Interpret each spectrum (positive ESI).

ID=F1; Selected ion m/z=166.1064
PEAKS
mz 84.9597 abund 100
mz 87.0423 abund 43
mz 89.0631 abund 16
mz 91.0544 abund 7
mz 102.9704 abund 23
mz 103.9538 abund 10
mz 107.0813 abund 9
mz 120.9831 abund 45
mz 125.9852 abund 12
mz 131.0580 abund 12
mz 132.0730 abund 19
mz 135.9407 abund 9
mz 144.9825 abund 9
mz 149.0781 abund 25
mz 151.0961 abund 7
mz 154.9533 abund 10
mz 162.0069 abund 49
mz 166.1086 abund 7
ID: Ion formula probably C6H16NO4+. The call may need more than this one scan. Some main peaks are unassigned, so the spectrum may be mixed. tR 643 s.

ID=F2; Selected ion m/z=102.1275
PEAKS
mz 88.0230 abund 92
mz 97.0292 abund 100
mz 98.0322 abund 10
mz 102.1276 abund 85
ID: Ion formula probably C6H16N+. Some main peaks are unassigned, so the spectrum may be mixed. tR 644 s.

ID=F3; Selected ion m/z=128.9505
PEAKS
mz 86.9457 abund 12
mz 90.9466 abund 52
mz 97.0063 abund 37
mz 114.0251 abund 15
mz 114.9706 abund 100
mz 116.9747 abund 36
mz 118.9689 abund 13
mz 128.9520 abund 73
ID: Reads as iron adduct ion (FeC2H3NO2+). Estimated probability 0.96. tR 644 s.

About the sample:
Instrument: maXis
Run type: blank
Data set: AMG 500 09202016
